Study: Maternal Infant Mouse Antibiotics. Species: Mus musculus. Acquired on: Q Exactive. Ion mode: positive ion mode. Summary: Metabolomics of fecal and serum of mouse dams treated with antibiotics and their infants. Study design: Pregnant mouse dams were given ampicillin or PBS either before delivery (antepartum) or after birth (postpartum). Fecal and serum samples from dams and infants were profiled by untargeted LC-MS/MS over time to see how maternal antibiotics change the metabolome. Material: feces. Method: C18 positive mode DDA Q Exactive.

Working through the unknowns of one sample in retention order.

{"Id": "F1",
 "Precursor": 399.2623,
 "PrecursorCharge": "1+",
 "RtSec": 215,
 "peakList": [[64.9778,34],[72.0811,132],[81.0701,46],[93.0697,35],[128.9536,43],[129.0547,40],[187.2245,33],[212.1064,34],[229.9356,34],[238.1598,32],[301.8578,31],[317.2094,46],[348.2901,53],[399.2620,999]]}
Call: Ion formula probably C22H36N2NaO3+. Another ion of the same compound would help confirm this. Confidence 0.71.
Assigned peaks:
- m/z 399.2620 precursor
- m/z 317.2094 C18H30NaO3+ loss of C4H6N2
- m/z 212.1064 C14H14NO+
- m/z 129.0547 C6H9O3+
- m/z 93.0697 C7H9+
- m/z 81.0701 C6H9+
- m/z 72.0811 C4H10N+

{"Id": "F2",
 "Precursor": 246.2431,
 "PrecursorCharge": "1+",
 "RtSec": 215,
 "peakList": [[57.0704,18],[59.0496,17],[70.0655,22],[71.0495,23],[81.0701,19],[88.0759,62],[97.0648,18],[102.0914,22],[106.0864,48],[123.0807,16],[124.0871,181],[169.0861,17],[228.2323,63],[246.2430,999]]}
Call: The ion is C14H32NO2+. Confidence 1.00.
Assigned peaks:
- m/z 246.2430 precursor
- m/z 228.2323 C14H30NO+ loss of H2O
- m/z 97.0648 C6H9O+
- m/z 81.0701 C6H9+
- m/z 71.0495 C4H7O+
- m/z 59.0496 C3H7O+
- m/z 57.0704 C4H9+

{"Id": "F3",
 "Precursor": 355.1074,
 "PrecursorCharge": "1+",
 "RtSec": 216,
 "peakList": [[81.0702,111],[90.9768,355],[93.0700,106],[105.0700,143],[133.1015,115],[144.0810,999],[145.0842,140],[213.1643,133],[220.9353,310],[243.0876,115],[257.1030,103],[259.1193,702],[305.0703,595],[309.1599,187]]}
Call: Ion C14H19N4O5S+, likely [M+H]+ of C14H18N4O5S; structure open. A better scan would help confirm this. Confidence 0.90.
Assigned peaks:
- m/z 305.0703 C13H13N4O3S+ loss of CH6O2
- m/z 259.1193 C13H15N4O2+ loss of CH4O3S
- m/z 257.1030 C13H13N4O2+ loss of CH6O3S
- m/z 243.0876 C12H11N4O2+
- m/z 144.0810 C10H10N+
- m/z 133.1015 C10H13+
- m/z 105.0700 C8H9+
- m/z 93.0700 C7H9+
- m/z 81.0702 C6H9+

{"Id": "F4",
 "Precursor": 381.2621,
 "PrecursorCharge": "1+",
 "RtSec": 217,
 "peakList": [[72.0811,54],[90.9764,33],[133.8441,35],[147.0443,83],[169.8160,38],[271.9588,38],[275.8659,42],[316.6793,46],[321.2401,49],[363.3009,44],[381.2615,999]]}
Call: Ion formula probably C20H38NaO5+. Another ion of the same compound would help confirm this.

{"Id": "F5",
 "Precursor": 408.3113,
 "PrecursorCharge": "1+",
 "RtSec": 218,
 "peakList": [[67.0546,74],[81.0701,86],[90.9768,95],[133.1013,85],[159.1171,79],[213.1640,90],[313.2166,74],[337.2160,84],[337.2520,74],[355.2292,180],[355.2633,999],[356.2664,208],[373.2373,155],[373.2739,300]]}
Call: Tentatively 7alpha-hydroxy-3-oxo-5beta-cholan-24-oate, CC(CCC(=O)O)C1CCC2C3C(O)CC4CC(=O)CCC4(C)C3CCC12C or a related isomer (C24H38O4, [M+NH4]+). Likely class: Steroids and steroid derivatives. Confidence 0.65.
Possible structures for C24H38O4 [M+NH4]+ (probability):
- Apocholic acid, CC(CCC(=O)O)C1CCC2=C3CCC4CC(O)CCC4(C)C3CC(O)C21C: 0.30
- 7alpha-hydroxy-3-oxo-5beta-cholan-24-oate, CC(CCC(=O)O)C1CCC2C3C(O)CC4CC(=O)CCC4(C)C3CCC12C: 0.12
- something else: 0.58
Assigned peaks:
- m/z 373.2739 C24H37O3+ loss of H2O + NH3
- m/z 355.2633 C24H35O2+ loss of 2 H2O + NH3
- m/z 313.2166 C21H29O2+ loss of C3H13NO2
- m/z 213.1640 C16H21+
- m/z 159.1171 C12H15+
- m/z 133.1013 C10H13+
- m/z 81.0701 C6H9+
- m/z 67.0546 C5H7+

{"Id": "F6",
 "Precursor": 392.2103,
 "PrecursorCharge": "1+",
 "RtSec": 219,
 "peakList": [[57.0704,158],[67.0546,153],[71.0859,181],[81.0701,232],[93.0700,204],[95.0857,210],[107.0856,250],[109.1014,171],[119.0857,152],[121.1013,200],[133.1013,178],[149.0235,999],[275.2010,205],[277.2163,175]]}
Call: Ion formula probably C18H34NO6S+. A better scan would help confirm this. Confidence 0.72.
Assigned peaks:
- m/z 149.0235 C8H5O3+
- m/z 133.1013 C10H13+
- m/z 121.1013 C9H13+
- m/z 119.0857 C9H11+
- m/z 109.1014 C8H13+
- m/z 107.0856 C8H11+
- m/z 95.0857 C7H11+
- m/z 93.0700 C7H9+
- m/z 81.0701 C6H9+
- m/z 71.0859 C5H11+
- m/z 67.0546 C5H7+
- m/z 57.0704 C4H9+

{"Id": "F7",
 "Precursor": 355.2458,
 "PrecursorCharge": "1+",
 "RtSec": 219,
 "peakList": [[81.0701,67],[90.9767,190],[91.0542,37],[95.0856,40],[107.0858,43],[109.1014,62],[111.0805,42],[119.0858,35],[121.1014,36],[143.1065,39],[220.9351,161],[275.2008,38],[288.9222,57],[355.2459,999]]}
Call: The ion is C18H36NaO5+. Another ion of the same compound would help confirm this.

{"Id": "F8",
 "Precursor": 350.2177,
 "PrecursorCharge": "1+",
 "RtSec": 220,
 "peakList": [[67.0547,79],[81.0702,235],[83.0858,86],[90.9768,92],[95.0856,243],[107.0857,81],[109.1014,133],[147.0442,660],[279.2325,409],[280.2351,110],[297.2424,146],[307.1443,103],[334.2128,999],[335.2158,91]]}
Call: The ion is C16H32NO7+. A better scan would help confirm this. Much of the strong signal is not assigned to this ion.
